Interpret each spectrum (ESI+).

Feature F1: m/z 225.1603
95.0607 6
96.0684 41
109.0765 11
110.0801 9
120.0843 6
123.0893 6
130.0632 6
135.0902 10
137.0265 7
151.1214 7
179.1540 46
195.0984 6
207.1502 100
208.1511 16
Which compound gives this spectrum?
Tentative composition C12H21N2O2+. The call may need more than this one scan. Retention time: 2.7 min.

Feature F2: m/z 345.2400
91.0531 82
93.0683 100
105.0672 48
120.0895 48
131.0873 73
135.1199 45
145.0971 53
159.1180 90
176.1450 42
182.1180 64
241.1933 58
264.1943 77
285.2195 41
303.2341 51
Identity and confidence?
Tentative composition C20H34NaO3+. Retention time: 6.8 min.

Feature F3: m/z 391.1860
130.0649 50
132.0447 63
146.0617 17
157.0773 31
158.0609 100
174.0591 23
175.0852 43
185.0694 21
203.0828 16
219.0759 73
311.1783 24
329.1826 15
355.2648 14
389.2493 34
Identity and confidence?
By mass alone: 130.0649 C9H8N+. Commonly read as 130.0649 (indole methylene), though other structures fit. Formula: undetermined. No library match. Retention time: 4.1 min.

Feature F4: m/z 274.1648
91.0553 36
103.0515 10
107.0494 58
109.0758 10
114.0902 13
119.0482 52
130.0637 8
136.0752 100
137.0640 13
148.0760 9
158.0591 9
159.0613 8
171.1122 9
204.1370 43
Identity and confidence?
Tentative composition C13H24NO5+. Confidence 0.54. Retention time: 2.6 min.
Fragment ions: 158.0591 = C10H8NO+ (C3H16O4 lost) | 148.0760 = C9H10NO+ (C4H14O4 lost) | 136.0752 = C8H10NO+ (C5H14O4 lost) | 119.0482 = C8H7O+ (C5H17NO4 lost) | 107.0494 = C7H7O+ (C6H17NO4 lost)

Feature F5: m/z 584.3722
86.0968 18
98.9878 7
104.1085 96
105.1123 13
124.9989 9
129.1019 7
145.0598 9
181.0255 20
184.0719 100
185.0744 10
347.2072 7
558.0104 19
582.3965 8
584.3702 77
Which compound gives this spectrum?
Tentative composition C31H55NO7P+. This scan alone may not settle the call. Retention time: 6.3 min.

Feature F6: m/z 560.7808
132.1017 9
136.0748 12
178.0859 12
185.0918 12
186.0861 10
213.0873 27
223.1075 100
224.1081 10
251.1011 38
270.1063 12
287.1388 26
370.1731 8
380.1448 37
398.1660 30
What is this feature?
By mass alone: 132.1017 C6H14NO2+. Formula: undetermined. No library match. Retention time: 3.7 min.

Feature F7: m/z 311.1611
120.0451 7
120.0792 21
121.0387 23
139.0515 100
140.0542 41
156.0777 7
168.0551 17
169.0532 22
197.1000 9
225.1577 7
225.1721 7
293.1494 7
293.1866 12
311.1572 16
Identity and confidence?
By mass alone: 168.0551 C10H6N3+. Formula: undetermined. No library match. Retention time: 3.2 min.

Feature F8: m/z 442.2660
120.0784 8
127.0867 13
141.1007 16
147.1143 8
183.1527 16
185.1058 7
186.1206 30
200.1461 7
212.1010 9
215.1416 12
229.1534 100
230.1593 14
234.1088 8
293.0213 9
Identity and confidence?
Tentative composition C20H36N5O6+. Confidence 0.59. Retention time: 2.8 min.
Fragment ions: 234.1088 = C8H16N3O5+ | 215.1416 = C13H17N3+• | 127.0867 = C6H11N2O+
Candidates for C20H35N5O6 [M+H]+, with the chance of each: CCC(C)C(NC(=O)C1CCCN1C(=O)C(NC(=O)C(N)CC(N)=O)C(C)C)C(=O)O (in silico), p=0.11 | something else, p=0.89

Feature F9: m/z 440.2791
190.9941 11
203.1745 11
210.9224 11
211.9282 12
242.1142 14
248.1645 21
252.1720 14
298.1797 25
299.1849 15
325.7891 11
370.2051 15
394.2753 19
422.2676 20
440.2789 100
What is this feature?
Tentative composition C27H38NO4+. Retention time: 7.5 min.

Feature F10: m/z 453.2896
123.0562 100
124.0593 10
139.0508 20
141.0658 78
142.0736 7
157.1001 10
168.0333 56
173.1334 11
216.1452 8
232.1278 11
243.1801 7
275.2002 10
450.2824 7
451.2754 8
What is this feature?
By mass alone: 141.0658 C6H9N2O2+, 139.0508 C6H7N2O2+. Formula: undetermined. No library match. Retention time: 4.3 min.

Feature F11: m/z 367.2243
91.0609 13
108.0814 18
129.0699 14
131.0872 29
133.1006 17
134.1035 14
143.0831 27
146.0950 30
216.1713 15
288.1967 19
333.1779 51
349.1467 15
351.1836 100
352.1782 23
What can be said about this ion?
By mass alone: 133.1006 C10H13+, 129.0699 C10H9+, 108.0814 C7H10N+. Formula: undetermined. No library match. Retention time: 6.7 min.

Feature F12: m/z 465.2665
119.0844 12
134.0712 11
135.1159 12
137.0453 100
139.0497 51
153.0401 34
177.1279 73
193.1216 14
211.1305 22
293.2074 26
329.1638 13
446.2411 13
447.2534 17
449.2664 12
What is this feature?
By mass alone: 139.0497 C6H7N2O2+, 134.0712 C7H8N3+. Formula: undetermined. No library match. Retention time: 4.4 min.

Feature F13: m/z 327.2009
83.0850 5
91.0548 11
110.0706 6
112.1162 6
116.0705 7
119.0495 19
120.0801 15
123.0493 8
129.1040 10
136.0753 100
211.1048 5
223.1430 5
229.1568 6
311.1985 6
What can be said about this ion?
By mass alone: 136.0753 C8H10NO+, 116.0705 C5H10NO2+, 91.0548 C7H7+, 83.0850 C6H11+. Commonly read as 136.0753 (tyrosine immonium), though other structures fit. Formula: undetermined. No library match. Retention time: 2.5 min.

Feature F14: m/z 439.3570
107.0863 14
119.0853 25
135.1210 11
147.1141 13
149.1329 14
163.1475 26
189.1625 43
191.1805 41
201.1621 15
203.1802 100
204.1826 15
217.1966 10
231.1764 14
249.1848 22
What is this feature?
The ion is C30H47O2+. This scan alone may not settle the call. Confidence 0.98. Retention time: 7.8 min.
Fragment ions: 249.1848 = C16H25O2+ (C14H22 lost) | 203.1802 = C15H23+ | 163.1475 = C12H19+ | 149.1329 = C11H17+ | 119.0853 = C9H11+ | 107.0863 = C8H11+
Candidates for C30H48O3 [M+H-H2O]+, with the chance of each: Oleanolic acid, CC1(C)CCC2(C(=O)O)CCC3(C)C(=CCC4C5(C)CCC(O)C(C)(C)C5CCC43C)C2C1, p=0.18 | Ursolic acid (Malol), CC1CC(C(=O)O)C2CCC3(C)C(=CCC4C5(C)CCC(O)C(C)(C)C5CCC43C)C2C1C, p=0.10 | Ursolic acid, CC1CCC2(C(=O)O)CCC3(C)C(=CCC4C5(C)CCC(O)C(C)(C)C5CCC43C)C2C1C, p=0.05 | Katonic acid, CC1(C(=O)O)CCC2(C)CCC3(C)C(=CCC4C5(C)CCC(O)C(C)(C)C5CCC43C)C2C1, p=0.03 | something else, p=0.64

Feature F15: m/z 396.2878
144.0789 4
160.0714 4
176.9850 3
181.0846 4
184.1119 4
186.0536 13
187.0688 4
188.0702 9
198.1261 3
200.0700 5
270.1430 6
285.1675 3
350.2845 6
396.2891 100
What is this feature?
Formula: undetermined. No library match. Retention time: 7.8 min.

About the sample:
Source: Mus musculus
Mass spectrometer: impact
This injection: health: healthy; extract: methanol-water (1:1); method: C18 RP-UHPLC, Bruker Maxis Impact, positive ESI; material: caecum tissue
Title: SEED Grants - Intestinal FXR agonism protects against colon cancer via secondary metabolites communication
Keywords: SEED Grants, Mouse, GNPS, Metabolomics
Accession: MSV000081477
